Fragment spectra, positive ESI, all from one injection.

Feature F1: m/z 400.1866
103.054,708 [C8H7+] 115.959,298 120.080,10000 [C8H10N+] 121.085,1169 132.081,298 159.090,464
162.092,1652 [C10H12NO+] 166.086,4744 [C9H12NO2+] 172.076,276 173.128,388 189.100,290 207.113,3108 [C11H15N2O2+]
217.100,345 235.106,385 253.118,3005 [C12H17N2O4+] 254.118,399
ID: Likely Phe-Ser-Phe, NC(Cc1ccccc1)C(=O)NC(CO)C(=O)NC(Cc1ccccc1)C(=O)O or a close isomer (C21H25N3O5, [M+H]+). Likely class: Polypeptides. tR 3.3 min.
Possible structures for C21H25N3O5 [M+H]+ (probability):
0.76 Phe-Ser-Phe, NC(Cc1ccccc1)C(=O)NC(CO)C(=O)NC(Cc1ccccc1)C(=O)O
0.24 other

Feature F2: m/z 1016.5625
215.139,2416 [C10H19N2O3+] 344.121,4797 457.201,2341 540.241,3533 541.231,2072 558.256,6562
559.253,2441 653.321,2456 654.325,2651 671.337,3811 754.374,3381 755.369,2377
772.379,3196 [C27H54N11O15+] 867.456,2847 [C38H63N10O13+] 868.452,2432 [C37H62N11O13+] 885.469,3696 886.468,1681 1016.558,10000 [precursor]
ID: Tentative composition C44H78N11O16+. tR 3.9 min.

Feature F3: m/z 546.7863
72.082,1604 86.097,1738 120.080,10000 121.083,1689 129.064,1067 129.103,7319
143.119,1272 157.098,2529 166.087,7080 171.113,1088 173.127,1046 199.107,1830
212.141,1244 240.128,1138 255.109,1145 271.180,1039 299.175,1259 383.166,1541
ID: Small ions: 171.113 C8H15N2O2+, 129.103 C6H13N2O+, 86.097 C5H12N+. No formula scored well. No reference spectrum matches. tR 3.8 min.

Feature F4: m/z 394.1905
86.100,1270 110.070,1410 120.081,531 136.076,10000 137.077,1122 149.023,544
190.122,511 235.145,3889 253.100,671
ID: Small ions: 136.076 C8H10NO+, 120.081 C8H10N+. No formula scored well. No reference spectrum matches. tR 3.3 min.

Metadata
Species: Acinonyx jubatus
Mass spectrometer: maXis
Run details: treatment: diet transition phase 2; extract: 50% methanol; material: feces; method: C18 UHPLC, maXis Q-TOF, positive mode
Project: SEED - Cheetah diet / livers necrosis study - Ion Identity Networking
Repository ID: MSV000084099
